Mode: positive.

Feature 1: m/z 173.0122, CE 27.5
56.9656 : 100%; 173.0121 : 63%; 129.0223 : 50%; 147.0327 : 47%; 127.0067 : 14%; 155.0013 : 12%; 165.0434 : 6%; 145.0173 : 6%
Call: Reads as calcium adduct ion (CaC5H9O4+). Confidence 0.63.

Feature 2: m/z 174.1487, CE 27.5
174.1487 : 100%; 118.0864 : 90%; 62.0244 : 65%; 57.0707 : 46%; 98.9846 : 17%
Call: Likely formula C9H19NO2 ([M+H]+, ion C9H20NO2+). Confidence 0.88.
Peak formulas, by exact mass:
- 57.0707 C4H9+
- 62.0244 CH4NO2+
- 118.0864 C5H12NO2+
- 174.1487 C9H20NO2+ (precursor)

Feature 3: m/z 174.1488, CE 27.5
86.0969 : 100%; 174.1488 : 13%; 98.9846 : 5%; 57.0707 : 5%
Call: Tentatively ethyl 3-(butylamino)propanoate, CCCCNCCC(=O)OCC (C9H19NO2, [M+H]+). Class: Carboxylic acids and derivatives. Confidence 0.64.
Peak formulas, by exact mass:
- 57.0707 C4H9+
- 86.0969 C5H12N+
- 174.1488 C9H20NO2+ (precursor)
Structure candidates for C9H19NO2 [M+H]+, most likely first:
- ethyl 3-(butylamino)propanoate, CCCCNCCC(=O)OCC 0.64
- other 0.36

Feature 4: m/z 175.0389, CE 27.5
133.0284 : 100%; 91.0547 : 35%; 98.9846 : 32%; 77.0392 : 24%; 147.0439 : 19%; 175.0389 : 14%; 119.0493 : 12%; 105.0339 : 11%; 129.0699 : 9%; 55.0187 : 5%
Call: Likely formula C10H6O3 ([M+H]+, ion C10H7O3+). Confidence 0.82.
Peak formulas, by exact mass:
- 55.0187 C3H3O+
- 77.0392 C6H5+
- 91.0547 C7H7+
- 105.0339 C7H5O+
- 119.0493 C8H7O+
- 133.0284 C8H5O2+
- 147.0439 C9H7O2+
- 175.0389 C10H7O3+ (precursor)
Structure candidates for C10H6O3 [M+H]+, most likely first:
- spiro[dioxirane-3,4'-naphthalene]-1'-one, O=C1C=CC2(OO2)c2ccccc21 0.10
- furo[3,2-f][1]benzofuran-5-one, O=C1COc2cc3occc3cc21 0.04
- other 0.86

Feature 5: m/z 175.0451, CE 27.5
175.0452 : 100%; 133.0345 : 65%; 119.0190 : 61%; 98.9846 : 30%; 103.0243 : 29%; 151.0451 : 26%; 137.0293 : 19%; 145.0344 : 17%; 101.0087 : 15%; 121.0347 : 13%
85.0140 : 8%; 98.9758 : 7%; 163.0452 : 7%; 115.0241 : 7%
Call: Mass differences fit CH2O to 145.0344, C2H2O to 133.0345, C2H4O2 to 115.0241.

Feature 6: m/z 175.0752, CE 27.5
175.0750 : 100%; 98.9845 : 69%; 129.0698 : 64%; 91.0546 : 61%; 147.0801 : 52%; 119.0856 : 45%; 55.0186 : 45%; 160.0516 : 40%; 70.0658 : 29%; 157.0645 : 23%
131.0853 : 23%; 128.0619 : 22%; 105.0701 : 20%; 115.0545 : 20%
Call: Mass differences fit H2O to 157.0645, CO to 147.0801, CO2 to 131.0853, CH2O2 to 129.0698. Small ions: 131.0853 C10H11+, 129.0698 C10H9+, 119.0856 C9H11+, 115.0545 C9H7+, 105.0701 C8H9+, 91.0546 C7H7+, 70.0658 C4H8N+, 55.0186 C3H3O+. Often a marker: 91.0546 (benzyl or tropylium), 70.0658 (proline immonium); isomers are possible.

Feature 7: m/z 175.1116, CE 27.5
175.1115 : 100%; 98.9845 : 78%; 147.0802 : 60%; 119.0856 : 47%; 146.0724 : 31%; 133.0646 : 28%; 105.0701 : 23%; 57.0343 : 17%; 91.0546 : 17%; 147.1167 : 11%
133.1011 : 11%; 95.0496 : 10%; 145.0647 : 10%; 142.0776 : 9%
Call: Ion formula C12H15O+; adduct and structure open. Confidence 0.99.
Peak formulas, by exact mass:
- 57.0343 C3H5O+
- 91.0546 C7H7+
- 95.0496 C6H7O+
- 105.0701 C8H9+
- 119.0856 C9H11+
- 133.0646 C9H9O+
- 133.1011 C10H13+
- 142.0776 C11H10+•
- 145.0647 C10H9O+
- 146.0724 C10H10O+•
- 147.0802 C10H11O+
- 147.1167 C11H15+
- 175.1115 C12H15O+ (precursor)

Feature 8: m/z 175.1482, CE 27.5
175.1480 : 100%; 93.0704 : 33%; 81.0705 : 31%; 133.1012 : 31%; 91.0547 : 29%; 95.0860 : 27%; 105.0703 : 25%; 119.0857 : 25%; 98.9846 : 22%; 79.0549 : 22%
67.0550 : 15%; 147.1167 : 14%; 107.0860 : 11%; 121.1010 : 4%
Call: Mass differences fit C2H4 to 147.1167, C3H6 to 133.1012, C4H8 to 119.0857, C5H8 to 107.0860. Small ions: 147.1167 C11H15+, 133.1012 C10H13+, 121.1010 C9H13+, 119.0857 C9H11+, 107.0860 C8H11+, 105.0703 C8H9+, 95.0860 C7H11+, 93.0704 C7H9+, 91.0547 C7H7+, 81.0705 C6H9+, 79.0549 C6H7+, 67.0550 C5H7+. Often a marker: 91.0547 (benzyl or tropylium); isomers are possible.

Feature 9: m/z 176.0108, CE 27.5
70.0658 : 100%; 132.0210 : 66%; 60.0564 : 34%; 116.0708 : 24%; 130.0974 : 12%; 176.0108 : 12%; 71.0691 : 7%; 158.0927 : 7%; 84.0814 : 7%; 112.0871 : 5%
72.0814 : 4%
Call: Mass differences fit CO2 to 132.0210.

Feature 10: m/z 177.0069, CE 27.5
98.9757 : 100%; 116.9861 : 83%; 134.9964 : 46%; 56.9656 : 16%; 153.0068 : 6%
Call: Reads as calcium adduct ion (CaC4H9O5+). Confidence 0.76.

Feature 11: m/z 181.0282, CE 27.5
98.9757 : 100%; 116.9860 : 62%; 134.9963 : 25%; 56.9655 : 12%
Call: Reads as inorganic or metal-containing ion. Confidence 0.80.

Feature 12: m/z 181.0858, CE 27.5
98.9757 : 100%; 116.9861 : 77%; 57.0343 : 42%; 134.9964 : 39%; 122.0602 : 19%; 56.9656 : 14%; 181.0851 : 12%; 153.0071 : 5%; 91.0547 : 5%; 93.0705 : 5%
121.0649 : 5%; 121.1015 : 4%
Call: Likely formula C10H12O3 ([M+H]+, ion C10H13O3+). Much of the strong signal is not assigned to this ion.

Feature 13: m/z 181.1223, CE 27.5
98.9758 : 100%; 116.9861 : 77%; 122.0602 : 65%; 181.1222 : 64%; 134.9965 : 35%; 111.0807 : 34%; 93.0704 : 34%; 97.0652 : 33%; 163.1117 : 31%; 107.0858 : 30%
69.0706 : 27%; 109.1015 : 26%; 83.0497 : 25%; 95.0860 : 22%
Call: Likely formula C11H16O2 ([M+H]+, ion C11H17O2+). Confidence 0.72.
Peak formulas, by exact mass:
- 69.0706 C5H9+
- 83.0497 C5H7O+
- 93.0704 C7H9+
- 95.0860 C7H11+
- 97.0652 C6H9O+
- 107.0858 C8H11+
- 109.1015 C8H13+
- 111.0807 C7H11O+
- 163.1117 C11H15O+
- 181.1222 C11H17O2+ (precursor)
Structure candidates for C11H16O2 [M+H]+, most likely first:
- Dihydroactinidiolide, CC1(C)CCCC2(C)OC(=O)C=C12 0.09
- 4-(4-methylpent-3-enyl)-2,3-dihydropyran-6-one, CC(C)=CCCC1=CC(=O)OCC1 0.07
- 3-hexyl-5-methylidenefuran-2-one, C=C1C=C(CCCCCC)C(=O)O1 0.05
- other 0.79

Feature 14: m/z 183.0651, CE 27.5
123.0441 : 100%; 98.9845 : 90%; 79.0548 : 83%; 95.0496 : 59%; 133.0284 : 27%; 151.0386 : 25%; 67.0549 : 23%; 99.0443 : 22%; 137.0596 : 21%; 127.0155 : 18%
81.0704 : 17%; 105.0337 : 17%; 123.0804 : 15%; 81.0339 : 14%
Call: Mass differences fit CH4O to 151.0386, CH2O2 to 137.0596, C2H4O2 to 123.0441. Small ions: 123.0441 C7H7O2+, 99.0443 C5H7O2+, 95.0496 C6H7O+, 81.0704 C6H9+, 81.0339 C5H5O+, 79.0548 C6H7+, 67.0549 C5H7+.

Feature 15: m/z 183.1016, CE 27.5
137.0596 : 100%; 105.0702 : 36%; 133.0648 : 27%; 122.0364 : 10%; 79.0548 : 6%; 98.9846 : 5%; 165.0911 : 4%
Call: Tentatively Dihydroconiferyl alcohol, COc1cc(CCCO)ccc1O (C10H14O3, [M+H]+). Class: Phenols. Confidence 0.69.
Peak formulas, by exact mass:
- 79.0548 C6H7+
- 105.0702 C8H9+
- 133.0648 C9H9O+
- 137.0596 C8H9O2+
- 165.0911 C10H13O2+
Structure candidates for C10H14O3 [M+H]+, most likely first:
- Dihydroconiferyl alcohol, COc1cc(CCCO)ccc1O 0.69
- 5-(3-Hydroxypropyl)-2-methoxyphenol, COc1ccc(CCCO)cc1O 0.06
- other 0.25

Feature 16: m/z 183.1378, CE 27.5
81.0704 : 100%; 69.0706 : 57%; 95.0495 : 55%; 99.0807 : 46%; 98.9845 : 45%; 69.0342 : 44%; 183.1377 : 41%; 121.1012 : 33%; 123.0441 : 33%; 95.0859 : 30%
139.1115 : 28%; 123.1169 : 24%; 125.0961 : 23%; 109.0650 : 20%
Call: Tentative composition C11H19O2+. This spectrum alone may not be enough to confirm it. Confidence 0.58.
Peak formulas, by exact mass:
- 69.0342 C4H5O+
- 69.0706 C5H9+
- 81.0704 C6H9+
- 95.0495 C6H7O+
- 95.0859 C7H11+
- 99.0807 C6H11O+
- 109.0650 C7H9O+
- 121.1012 C9H13+
- 123.1169 C9H15+
- 125.0961 C8H13O+
- 139.1115 C9H15O+
- 183.1377 C11H19O2+ (precursor)
Structure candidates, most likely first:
- 6-(3-hexenyl)tetrahydro-2H-pyran-2-one, CCC=CCCC1CCCC(=O)O1 as [M+H]+ 0.06
- CC(O)CCCCCC1CCC(=O)O1 as [M+H-H2O]+ (in silico) 0.04
- other 0.90

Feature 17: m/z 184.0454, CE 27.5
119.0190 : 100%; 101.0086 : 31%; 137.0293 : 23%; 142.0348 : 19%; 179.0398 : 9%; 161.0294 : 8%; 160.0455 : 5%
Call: Reads as magnesium adduct ion (MgC6H10NO4+). Confidence 0.63.

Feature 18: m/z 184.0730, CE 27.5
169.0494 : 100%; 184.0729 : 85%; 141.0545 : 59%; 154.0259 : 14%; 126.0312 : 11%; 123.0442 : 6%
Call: Ranked ion formulas (unconfirmed): C5H15NO4P+ 0.54. If C5H15NO4P+: fragment formulas: 154.0259 C3H9NO4P+, 126.0312 C2H9NO3P+.

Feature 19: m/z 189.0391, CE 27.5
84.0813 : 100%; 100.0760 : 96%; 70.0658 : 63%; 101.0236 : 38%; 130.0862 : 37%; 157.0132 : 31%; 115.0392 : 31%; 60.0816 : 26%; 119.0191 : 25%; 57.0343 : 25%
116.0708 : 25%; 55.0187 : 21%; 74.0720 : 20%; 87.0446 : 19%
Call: Mass differences fit CH4O to 157.0132, C2H2O3 to 115.0392. Small ions: 115.0392 C5H7O3+, 101.0236 C4H5O3+, 87.0446 C4H7O2+, 57.0343 C3H5O+, 55.0187 C3H3O+.

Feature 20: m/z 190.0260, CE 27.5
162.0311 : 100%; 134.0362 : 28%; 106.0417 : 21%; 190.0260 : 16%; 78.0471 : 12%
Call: Mass differences fit CO to 162.0311. Ranked ion formulas (unconfirmed): C7H9ClNO3+ 0.22.

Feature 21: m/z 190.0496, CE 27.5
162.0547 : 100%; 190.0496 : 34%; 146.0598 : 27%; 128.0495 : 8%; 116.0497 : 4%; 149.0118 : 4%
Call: Likely Kynurenic acid, O=C(O)c1cc(=O)c2ccccc2[nH]1 (C10H7NO3, [M+H]+). Confidence 0.75.
Peak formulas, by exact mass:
- 116.0497 C8H6N+
- 128.0495 C9H6N+
- 146.0598 C9H8NO+
- 162.0547 C9H8NO2+
- 190.0496 C10H8NO3+ (precursor)
Structure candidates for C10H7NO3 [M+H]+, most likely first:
- Kynurenic acid, O=C(O)c1cc(=O)c2ccccc2[nH]1 0.75
- other 0.25

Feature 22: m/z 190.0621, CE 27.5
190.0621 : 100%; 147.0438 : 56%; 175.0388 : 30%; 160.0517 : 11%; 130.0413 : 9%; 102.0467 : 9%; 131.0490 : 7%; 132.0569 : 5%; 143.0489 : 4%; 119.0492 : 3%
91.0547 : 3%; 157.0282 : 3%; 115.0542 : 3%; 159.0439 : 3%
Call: Reads as calcium adduct ion (CaC5H14N2O3+). Confidence 0.70.

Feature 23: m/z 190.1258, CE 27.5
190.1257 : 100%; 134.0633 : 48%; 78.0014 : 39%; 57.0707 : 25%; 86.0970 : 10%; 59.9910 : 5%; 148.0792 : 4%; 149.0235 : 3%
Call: Likely formula C9H19NOS ([M+H]+, ion C9H20NOS+). Confidence 0.87.
Peak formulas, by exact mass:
- 57.0707 C4H9+
- 59.9910 CH2NS+
- 78.0014 CH4NOS+
- 86.0970 C5H12N+
- 134.0633 C5H12NOS+
- 148.0792 C6H14NOS+
- 190.1257 C9H20NOS+ (precursor)

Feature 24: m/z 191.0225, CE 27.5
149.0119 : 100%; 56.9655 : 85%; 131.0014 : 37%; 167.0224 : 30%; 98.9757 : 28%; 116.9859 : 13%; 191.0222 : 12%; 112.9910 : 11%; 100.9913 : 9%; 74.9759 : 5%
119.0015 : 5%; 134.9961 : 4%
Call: Reads as calcium adduct ion (CaC5H11O5+). Confidence 0.93.

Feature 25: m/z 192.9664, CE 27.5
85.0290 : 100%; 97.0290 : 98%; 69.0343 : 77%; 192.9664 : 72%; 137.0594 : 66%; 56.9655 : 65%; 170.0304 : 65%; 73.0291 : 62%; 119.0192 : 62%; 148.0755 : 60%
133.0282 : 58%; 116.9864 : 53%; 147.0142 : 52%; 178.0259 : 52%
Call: No annotation.

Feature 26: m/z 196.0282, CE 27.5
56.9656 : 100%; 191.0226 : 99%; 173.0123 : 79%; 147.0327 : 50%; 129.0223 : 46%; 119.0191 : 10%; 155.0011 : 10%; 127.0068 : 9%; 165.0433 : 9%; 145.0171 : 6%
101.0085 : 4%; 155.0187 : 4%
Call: Reads as calcium adduct ion (CaC7H10NO3+). Confidence 0.83.

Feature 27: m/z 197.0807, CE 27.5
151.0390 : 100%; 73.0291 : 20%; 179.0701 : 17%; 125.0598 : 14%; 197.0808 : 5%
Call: Tentatively beta-Hydroxypropiovanillone, COc1cc(C(=O)CCO)ccc1O (C10H12O4, [M+H]+). Class: Organooxygen compounds. Confidence 0.62.
Peak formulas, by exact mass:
- 73.0291 C3H5O2+
- 125.0598 C7H9O2+
- 151.0390 C8H7O3+
- 179.0701 C10H11O3+
- 197.0808 C10H13O4+ (precursor)
Structure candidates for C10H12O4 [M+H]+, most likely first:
- beta-Hydroxypropiovanillone, COc1cc(C(=O)CCO)ccc1O 0.62
- other 0.38

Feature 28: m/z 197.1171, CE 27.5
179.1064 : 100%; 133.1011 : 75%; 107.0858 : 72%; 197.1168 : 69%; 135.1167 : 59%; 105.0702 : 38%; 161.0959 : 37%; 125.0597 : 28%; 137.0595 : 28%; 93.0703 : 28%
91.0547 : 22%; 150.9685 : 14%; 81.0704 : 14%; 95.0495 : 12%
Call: Likely Loliolide, CC1(C)CC(O)CC2(C)OC(=O)C=C12 (C11H16O3, [M+H]+). Class: Benzofurans. Confidence 0.82.
Peak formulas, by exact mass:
- 81.0704 C6H9+
- 91.0547 C7H7+
- 93.0703 C7H9+
- 95.0495 C6H7O+
- 105.0702 C8H9+
- 107.0858 C8H11+
- 125.0597 C7H9O2+
- 133.1011 C10H13+
- 135.1167 C10H15+
- 137.0595 C8H9O2+
- 161.0959 C11H13O+
- 179.1064 C11H15O2+
- 197.1168 C11H17O3+ (precursor)
Structure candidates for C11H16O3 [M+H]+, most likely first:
- Loliolide, CC1(C)CC(O)CC2(C)OC(=O)C=C12 0.82
- other 0.18

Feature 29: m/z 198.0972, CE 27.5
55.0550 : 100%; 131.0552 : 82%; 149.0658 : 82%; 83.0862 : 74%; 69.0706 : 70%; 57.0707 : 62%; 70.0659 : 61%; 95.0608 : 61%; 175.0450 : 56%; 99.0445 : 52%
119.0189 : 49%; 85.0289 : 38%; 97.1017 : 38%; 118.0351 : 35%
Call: Tentative composition C6H16NO6+.

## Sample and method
Species named by the depositors: Clematis chinensis
Mass spectrometer: Q Exactive
Project: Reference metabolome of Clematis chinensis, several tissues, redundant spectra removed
